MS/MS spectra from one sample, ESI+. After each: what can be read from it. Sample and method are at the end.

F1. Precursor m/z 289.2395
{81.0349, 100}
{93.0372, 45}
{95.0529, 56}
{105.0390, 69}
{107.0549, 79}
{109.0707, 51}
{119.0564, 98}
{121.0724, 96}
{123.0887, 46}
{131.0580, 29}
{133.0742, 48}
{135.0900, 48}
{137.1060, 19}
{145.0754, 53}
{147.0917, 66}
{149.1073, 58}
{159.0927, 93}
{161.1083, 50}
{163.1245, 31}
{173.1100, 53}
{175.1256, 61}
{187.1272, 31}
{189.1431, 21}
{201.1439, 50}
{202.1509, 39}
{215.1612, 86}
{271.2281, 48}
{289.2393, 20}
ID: Losses from the precursor: H2O to 271.2281. Low-mass fragments fit 149.1073 C9H13N2+, 145.0754 C9H9N2+. No confident formula. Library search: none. Elutes at 7.5 min.

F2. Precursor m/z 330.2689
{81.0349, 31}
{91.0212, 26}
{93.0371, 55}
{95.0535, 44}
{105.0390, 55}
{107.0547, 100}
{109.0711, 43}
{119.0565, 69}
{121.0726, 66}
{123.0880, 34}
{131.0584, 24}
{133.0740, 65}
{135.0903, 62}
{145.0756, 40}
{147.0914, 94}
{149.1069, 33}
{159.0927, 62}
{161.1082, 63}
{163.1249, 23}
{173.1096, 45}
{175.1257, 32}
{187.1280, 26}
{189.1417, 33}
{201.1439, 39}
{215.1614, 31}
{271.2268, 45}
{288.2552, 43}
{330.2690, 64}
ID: No confident formula. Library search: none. Elutes at 7.5 min.

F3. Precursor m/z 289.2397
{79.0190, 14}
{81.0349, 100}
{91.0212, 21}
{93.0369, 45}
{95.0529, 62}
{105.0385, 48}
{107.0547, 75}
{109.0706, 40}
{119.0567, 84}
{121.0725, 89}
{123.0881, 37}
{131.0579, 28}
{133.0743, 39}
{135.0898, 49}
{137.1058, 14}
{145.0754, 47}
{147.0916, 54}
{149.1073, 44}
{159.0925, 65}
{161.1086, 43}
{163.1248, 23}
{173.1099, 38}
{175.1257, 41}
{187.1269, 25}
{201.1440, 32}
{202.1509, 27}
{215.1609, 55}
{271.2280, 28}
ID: Losses from the precursor: H2O to 271.2280. Low-mass fragments fit 149.1073 C9H13N2+. No confident formula. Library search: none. Elutes at 7.5 min.

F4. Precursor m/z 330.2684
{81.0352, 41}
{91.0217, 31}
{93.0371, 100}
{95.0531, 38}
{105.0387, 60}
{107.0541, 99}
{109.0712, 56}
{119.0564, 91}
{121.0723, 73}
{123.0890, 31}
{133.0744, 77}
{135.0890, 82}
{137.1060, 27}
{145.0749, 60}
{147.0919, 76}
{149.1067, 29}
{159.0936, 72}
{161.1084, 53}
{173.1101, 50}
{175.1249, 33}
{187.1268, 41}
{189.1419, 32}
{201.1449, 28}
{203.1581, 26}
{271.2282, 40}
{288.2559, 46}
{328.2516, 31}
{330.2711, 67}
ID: No confident formula. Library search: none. Elutes at 7.5 min.

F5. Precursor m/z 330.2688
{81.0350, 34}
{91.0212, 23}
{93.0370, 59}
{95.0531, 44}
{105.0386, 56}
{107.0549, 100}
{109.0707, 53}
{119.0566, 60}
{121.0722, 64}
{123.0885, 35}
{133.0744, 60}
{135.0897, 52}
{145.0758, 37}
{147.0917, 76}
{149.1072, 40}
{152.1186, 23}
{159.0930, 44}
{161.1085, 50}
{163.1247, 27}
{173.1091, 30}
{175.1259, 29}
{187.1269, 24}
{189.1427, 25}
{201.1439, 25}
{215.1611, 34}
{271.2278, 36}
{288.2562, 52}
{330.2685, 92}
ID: No confident formula. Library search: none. Elutes at 7.6 min.

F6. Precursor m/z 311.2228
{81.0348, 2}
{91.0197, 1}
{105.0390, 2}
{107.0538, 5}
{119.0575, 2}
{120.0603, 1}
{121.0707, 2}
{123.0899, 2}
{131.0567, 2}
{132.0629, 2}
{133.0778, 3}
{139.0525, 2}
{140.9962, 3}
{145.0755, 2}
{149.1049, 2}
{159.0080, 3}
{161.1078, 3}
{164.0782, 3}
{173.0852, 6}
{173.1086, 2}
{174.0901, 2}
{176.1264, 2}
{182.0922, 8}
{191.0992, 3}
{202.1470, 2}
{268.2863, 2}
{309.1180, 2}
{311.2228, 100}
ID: Low-mass fragments fit 145.0755 C9H9N2+. No confident formula. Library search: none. Elutes at 7.6 min.

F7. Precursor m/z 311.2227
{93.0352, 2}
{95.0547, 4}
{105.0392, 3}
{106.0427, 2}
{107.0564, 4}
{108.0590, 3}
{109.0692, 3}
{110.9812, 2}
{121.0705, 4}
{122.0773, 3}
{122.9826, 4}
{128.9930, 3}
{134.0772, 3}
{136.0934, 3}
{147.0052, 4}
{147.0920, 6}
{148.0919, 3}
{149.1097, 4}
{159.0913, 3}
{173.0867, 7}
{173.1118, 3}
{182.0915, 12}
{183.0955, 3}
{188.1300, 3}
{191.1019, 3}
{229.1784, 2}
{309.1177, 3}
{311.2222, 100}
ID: No confident formula. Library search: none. Elutes at 7.7 min.

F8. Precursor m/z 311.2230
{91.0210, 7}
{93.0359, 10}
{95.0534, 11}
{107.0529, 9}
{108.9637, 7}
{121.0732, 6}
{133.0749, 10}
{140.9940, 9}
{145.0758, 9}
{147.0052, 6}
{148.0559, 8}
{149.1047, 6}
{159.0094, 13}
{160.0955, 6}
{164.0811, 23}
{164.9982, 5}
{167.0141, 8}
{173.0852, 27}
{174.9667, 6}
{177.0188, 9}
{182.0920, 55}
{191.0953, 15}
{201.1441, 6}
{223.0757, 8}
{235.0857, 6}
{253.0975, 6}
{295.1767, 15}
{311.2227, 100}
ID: Low-mass fragments fit 145.0758 C9H9N2+. No confident formula. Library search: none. Elutes at 7.7 min.

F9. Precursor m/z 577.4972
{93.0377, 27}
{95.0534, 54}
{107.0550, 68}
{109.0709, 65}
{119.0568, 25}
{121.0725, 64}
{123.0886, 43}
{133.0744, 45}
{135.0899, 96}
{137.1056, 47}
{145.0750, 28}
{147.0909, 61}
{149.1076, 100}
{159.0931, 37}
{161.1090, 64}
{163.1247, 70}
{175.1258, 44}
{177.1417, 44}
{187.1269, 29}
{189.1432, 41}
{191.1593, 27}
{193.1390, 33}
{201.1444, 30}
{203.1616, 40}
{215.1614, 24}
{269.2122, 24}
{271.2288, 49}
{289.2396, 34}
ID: Low-mass fragments fit 149.1076 C9H13N2+. No confident formula. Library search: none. Elutes at 7.7 min.

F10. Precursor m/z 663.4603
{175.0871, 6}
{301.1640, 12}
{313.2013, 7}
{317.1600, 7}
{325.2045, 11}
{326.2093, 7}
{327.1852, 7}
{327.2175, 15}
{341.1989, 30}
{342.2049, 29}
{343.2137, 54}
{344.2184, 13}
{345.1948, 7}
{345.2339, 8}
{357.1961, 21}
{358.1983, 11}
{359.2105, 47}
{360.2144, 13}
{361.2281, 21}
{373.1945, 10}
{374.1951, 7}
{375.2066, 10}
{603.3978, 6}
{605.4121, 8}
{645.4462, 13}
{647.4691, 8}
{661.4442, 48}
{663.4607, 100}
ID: Tentative formulas, best first: C37H63N2O8+ (86% of fragment height). If right, neutral C37H62N2O8, [M+H]+. Under C37H63N2O8+: assigned ions: 645.4462 C37H61N2O7+, 374.1951 C21H28NO5+, 361.2281 C24H29N2O+, 359.2105 C24H27N2O+, 357.1961 C24H25N2O+, 345.2339 C24H29N2+, 327.2175 C18H31O5+, 327.1852 C23H23N2+, 317.1600 C15H25O7+, 313.2013 C17H29O5+, 301.1640 C15H25O6+, 175.0871 C10H11N2O+. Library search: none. Elutes at 7.7 min.

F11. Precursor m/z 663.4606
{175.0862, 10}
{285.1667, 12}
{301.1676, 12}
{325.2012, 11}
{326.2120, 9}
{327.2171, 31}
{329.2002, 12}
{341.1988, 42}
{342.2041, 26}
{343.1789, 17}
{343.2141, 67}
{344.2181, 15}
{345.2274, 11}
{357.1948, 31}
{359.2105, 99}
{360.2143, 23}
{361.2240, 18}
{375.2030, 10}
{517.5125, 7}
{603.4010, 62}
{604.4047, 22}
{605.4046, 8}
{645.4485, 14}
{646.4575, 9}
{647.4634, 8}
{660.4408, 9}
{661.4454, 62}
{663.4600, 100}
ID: Losses from the precursor: H2O to 645.4485. No confident formula. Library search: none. Elutes at 7.8 min.

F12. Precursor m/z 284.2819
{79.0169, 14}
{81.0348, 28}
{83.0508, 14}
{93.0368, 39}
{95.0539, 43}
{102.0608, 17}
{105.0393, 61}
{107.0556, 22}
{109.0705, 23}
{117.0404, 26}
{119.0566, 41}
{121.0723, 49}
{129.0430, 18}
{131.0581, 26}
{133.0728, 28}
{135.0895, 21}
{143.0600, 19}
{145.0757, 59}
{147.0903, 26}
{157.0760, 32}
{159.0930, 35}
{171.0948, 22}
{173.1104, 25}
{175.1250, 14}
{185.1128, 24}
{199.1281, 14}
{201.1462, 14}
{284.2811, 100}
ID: No confident formula. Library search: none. Elutes at 7.9 min.

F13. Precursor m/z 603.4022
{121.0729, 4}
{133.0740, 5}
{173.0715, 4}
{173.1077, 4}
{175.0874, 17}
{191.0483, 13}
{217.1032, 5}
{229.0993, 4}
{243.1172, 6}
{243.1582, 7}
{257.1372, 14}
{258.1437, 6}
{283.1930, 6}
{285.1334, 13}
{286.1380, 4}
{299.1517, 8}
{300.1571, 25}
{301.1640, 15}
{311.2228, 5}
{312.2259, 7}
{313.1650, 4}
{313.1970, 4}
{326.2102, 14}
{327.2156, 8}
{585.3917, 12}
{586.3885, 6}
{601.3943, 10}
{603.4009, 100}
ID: Losses from the precursor: H2O to 585.3917. No confident formula. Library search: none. Elutes at 7.9 min.

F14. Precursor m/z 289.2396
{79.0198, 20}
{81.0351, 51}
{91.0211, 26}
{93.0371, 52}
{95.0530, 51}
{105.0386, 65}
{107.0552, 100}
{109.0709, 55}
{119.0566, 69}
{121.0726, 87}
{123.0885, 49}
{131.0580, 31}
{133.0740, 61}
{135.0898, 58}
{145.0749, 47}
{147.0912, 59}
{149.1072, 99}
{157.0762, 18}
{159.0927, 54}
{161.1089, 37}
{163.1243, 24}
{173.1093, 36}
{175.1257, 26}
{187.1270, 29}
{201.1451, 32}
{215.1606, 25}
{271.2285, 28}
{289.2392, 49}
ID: Losses from the precursor: H2O to 271.2285. Low-mass fragments fit 149.1072 C9H13N2+. No confident formula. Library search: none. Elutes at 7.9 min.

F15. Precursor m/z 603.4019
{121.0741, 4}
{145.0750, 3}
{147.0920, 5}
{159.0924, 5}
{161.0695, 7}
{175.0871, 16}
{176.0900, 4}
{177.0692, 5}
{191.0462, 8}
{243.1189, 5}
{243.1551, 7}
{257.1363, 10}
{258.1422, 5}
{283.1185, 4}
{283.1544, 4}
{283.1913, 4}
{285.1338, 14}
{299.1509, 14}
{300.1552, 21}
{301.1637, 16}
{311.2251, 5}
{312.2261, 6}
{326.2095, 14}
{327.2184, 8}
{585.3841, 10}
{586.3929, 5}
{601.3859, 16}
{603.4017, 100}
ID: No confident formula. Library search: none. Elutes at 7.9 min.

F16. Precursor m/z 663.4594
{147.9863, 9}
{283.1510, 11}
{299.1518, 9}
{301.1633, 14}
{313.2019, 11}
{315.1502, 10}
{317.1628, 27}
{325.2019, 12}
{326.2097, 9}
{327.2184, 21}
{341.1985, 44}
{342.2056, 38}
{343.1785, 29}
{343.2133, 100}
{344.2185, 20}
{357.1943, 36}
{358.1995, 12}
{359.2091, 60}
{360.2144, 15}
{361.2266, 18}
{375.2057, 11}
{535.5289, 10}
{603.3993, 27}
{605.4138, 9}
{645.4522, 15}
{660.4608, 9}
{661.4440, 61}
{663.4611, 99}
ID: Tentative formulas, best first: C37H63N2O8+ (89% of fragment height). If right, neutral C37H62N2O8, [M+H]+. Under C37H63N2O8+: assigned ions: 605.4138 C34H57N2O7+, 603.3993 C34H55N2O7+, 361.2266 C24H29N2O+, 342.2056 C21H28NO3+, 325.2019 C18H29O5+, 315.1502 C21H19N2O+, 313.2019 C17H29O5+, 283.1510 C10H23N2O7+. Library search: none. Elutes at 7.9 min.

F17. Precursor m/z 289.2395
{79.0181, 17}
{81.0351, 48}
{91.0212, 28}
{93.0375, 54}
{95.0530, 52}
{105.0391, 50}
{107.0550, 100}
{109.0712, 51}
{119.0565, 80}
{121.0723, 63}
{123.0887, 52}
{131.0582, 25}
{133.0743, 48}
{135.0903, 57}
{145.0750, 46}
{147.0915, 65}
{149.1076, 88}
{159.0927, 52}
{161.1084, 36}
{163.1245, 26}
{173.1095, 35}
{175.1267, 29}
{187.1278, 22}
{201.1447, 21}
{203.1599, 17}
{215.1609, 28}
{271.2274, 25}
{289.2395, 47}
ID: Losses from the precursor: H2O to 271.2274. Low-mass fragments fit 149.1076 C9H13N2+, 79.0181 C5H3O+. No confident formula. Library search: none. Elutes at 8.0 min.

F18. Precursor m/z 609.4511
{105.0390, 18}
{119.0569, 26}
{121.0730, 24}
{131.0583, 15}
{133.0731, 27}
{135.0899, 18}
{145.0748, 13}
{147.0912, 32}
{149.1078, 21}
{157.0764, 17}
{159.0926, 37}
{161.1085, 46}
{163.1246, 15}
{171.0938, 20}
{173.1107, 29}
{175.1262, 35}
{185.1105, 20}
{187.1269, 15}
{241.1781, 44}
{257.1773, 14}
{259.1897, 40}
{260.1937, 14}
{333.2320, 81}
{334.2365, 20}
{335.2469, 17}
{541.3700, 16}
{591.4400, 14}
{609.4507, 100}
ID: Losses from the precursor: H2O to 591.4400. Low-mass fragments fit 149.1078 C9H13N2+. No confident formula. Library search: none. Elutes at 8.0 min.

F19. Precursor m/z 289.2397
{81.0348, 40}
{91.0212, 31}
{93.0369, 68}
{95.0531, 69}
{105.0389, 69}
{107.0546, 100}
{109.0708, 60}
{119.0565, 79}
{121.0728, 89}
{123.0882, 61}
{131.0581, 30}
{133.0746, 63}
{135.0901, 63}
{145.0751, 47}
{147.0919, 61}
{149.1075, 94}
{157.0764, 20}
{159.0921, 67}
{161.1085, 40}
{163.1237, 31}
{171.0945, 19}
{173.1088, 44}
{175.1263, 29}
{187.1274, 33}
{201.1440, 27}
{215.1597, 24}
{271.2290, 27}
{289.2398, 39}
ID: Losses from the precursor: H2O to 271.2290. Low-mass fragments fit 149.1075 C9H13N2+. No confident formula. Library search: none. Elutes at 8.0 min.

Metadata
Sample origin: Sarcophyton trocheliophorum
Mass spectrometer: maXis
Extract: dichloromethane-methanol (1:1)
Method: C18 reverse phase, ESI positive, maXis
Material: soft coral tissue, dried
Latitude and longitude as deposited: 7.54 N, 134.47 E
Project: Sarcophyton coral samples from Palau
Keywords: coral
